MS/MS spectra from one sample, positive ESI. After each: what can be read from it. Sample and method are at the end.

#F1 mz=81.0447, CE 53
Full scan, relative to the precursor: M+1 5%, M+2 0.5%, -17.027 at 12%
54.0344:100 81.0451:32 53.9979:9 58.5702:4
C4H5N2+; most likely C4H4N2 as [M+H]+. No structure assigned. Confidence 0.88. tR 1548 s.
Peaks:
  m/z 54.0344 C3H4N+ (HCN lost)
  m/z 81.0451 C4H5N2+ precursor
Possible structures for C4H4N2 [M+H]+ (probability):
  Pyrimidine, c1cncnc1 0.29
  Pyridazine, c1ccnnc1 0.07
  Pyrazine, c1cnccn1 0.07
  not listed 0.57

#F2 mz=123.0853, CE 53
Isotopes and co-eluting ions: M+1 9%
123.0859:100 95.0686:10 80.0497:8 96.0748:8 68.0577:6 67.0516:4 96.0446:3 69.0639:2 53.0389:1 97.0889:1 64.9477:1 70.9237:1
Losses from the precursor: HCN to 96.0748. tR 1538 s.

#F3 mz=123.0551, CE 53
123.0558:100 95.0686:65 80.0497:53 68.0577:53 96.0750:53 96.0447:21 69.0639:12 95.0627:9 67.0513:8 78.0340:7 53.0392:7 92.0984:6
The ion is C6H7N2O+. The spectrum may be mixed. tR 1548 s.

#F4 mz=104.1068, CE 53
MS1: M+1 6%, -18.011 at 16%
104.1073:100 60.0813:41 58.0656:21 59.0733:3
[M]+ of C5H14NO; best candidate, uncertain: Choline, C[N+](C)(C)CCO. Likely class: Organonitrogen compounds. Confidence 0.67. tR 1538 s.
Peaks:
  m/z 58.0656 C3H8N+ (C2H6O lost)
  m/z 60.0813 C3H10N+ (C2H4O lost)
  m/z 104.1073 C5H14NO+ precursor
Possible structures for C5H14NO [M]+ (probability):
  Choline, C[N+](C)(C)CCO 0.67
  not listed 0.33

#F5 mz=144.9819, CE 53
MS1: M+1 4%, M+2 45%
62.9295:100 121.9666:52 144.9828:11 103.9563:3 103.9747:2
Reads as inorganic or metal-containing ion. Confidence 0.80. tR 1541 s.

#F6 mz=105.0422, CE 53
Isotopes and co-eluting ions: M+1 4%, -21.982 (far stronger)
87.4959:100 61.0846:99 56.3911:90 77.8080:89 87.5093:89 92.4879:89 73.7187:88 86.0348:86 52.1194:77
Tentative composition C4H6N2Na+. This ion alone may not settle the call. Some main peaks are unassigned, so the spectrum may be mixed. tR 1541 s.

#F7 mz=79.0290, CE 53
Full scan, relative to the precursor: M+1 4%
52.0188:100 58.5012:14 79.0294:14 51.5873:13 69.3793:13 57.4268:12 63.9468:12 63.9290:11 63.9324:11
The ion is C4H3N2+. A better scan would help confirm this. Confidence 0.94. tR 1545 s.
Peaks:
  m/z 52.0188 C3H2N+ (HCN lost)
  m/z 79.0294 C4H3N2+ precursor

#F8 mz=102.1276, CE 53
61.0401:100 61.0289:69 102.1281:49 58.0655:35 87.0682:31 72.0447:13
The ion is C6H16N+. Some main peaks are unassigned, so the spectrum may be mixed. The spectrum may be mixed. tR 1542 s.

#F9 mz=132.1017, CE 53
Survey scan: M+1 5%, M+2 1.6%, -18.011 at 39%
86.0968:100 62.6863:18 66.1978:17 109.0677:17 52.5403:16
C6H14NO2+; most likely C6H13NO2 as [M+H]+. No structure assigned. Likely class: Carboxylic acids and derivatives. A better scan would help confirm this. Confidence 0.92. tR 1548 s.
Peaks:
  m/z 86.0968 C5H12N+ (CH2O2 lost)
Possible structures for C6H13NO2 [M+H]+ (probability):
  Isoleucine, CCC(C)C(N)C(=O)O 0.48
  Leucine, CC(C)CC(N)C(=O)O 0.08
  Norleucine, CCCCC(N)C(=O)O 0.03
  not listed 0.41

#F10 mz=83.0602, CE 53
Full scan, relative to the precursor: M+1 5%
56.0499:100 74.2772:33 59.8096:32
C4H7N2+; most likely C4H6N2 as [M+H]+. No structure assigned. A better scan would help confirm this. Confidence 0.71. tR 1548 s.
Peaks:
  m/z 56.0499 C3H6N+ (HCN lost)
Possible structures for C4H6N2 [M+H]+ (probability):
  Fomepizole, Cc1cn[nH]c1 0.37
  1-Methylimidazole, Cn1ccnc1 0.11
  4-methylimidazole, Cc1cnc[nH]1 0.05
  not listed 0.47

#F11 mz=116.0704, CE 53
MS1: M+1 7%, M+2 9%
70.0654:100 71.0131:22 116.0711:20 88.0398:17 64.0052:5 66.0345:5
[M+H]+ of C5H9NO2; best candidate, uncertain: Proline, O=C(O)C1CCCN1. Likely class: Carboxylic acids and derivatives. Confidence 0.59. tR 1545 s.
Peaks:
  m/z 66.0345 C4H4N+ (CH6O2 lost)
  m/z 70.0654 C4H8N+ (CH2O2 lost)
  m/z 71.0131 C3H3O2+ (C2H7N lost)
  m/z 88.0398 C3H6NO2+ (C2H4 lost)
  m/z 116.0711 C5H10NO2+ precursor
Possible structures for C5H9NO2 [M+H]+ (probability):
  Proline, O=C(O)C1CCCN1 0.59
  not listed 0.41

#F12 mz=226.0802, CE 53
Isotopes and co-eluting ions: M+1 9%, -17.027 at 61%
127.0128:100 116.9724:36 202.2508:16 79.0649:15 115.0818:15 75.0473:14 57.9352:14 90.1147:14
The ion is C12H15ClNO+. What was isolated is the M+2 isotope of that ion. tR 1545 s.

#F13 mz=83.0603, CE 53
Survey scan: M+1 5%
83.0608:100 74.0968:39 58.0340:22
Tentative composition C4H7N2+. A better scan would help confirm this. tR 1545 s.

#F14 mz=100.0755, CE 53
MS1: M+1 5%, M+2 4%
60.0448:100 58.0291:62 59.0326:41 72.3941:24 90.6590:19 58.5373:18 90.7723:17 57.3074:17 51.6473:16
The ion is C5H10NO+. Confidence 1.00. tR 1539 s.
Peaks:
  m/z 58.0291 C2H4NO+ (C3H6 lost)
  m/z 60.0448 C2H6NO+ (C3H4 lost)

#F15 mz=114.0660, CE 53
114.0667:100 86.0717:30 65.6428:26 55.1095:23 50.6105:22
Tentative composition C4H8N3O+. A better scan would help confirm this. The spectrum may be mixed. tR 1535 s.

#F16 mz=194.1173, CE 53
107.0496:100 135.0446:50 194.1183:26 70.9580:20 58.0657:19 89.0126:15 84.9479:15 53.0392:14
Losses from the precursor: C3H9N to 135.0446. tR 1535 s.

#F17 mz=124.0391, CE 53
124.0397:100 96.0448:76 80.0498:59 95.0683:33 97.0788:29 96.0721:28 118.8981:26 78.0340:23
[M+H]+ of C6H5NO2; best candidate, uncertain: nicotinic acid, O=C(O)c1cccnc1. Likely class: Pyridines and derivatives. Confidence 0.56. The spectrum may be mixed. tR 1545 s.
Peaks:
  m/z 78.0340 C5H4N+ (CH2O2 lost)
  m/z 80.0498 C5H6N+ (CO2 lost)
  m/z 96.0448 C5H6NO+ (CO lost)
  m/z 124.0397 C6H6NO2+ precursor
Possible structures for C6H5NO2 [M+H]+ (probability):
  nicotinic acid, O=C(O)c1cccnc1 0.56
  Isonicotinic acid, O=C(O)c1ccncc1 0.14
  Picolinic acid, O=C(O)c1ccccn1 0.04
  not listed 0.26

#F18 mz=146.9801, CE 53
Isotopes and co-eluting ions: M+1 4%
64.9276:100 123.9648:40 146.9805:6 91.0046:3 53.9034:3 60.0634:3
Reads as inorganic or metal-containing ion. Confidence 0.65. tR 1538 s.

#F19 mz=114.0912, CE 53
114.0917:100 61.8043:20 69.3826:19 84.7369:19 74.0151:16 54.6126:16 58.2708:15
The ion is C6H12NO+. A better scan would help confirm this. The spectrum may be mixed. tR 1542 s.

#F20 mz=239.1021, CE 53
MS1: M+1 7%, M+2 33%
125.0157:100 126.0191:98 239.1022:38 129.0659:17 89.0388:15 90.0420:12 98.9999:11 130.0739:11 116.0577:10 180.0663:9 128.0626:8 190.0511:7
The ion is C13H17ClNO+. What was isolated is the M+1 isotope of that ion. tR 1541 s.

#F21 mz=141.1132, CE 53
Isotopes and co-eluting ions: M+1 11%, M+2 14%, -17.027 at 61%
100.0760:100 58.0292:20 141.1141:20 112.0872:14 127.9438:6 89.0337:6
Tentative composition C6H13N4+. Some main peaks are unassigned, so the spectrum may be mixed. tR 1538 s.

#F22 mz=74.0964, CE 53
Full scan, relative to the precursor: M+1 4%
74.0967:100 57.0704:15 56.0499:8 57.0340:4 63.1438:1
The ion is C4H12N+. Likely class: Organonitrogen compounds. Confidence 1.00. tR 1545 s.
Peaks:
  m/z 57.0704 C4H9+ (NH3 lost)
  m/z 74.0967 C4H12N+ precursor

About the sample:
Sample origin: Rattus norvegicus
Acquired on: Thermo Q Exactive Orbitrap
Sample metadata: time: 3 weeks treatment; dose: 15 mg/kg/day; treatment: fluoxetine; material: serum; health: control (group housed); chromatography: HILIC; SeQuant ZIC-HILIC (150 x 2.1mm,5um)
Project: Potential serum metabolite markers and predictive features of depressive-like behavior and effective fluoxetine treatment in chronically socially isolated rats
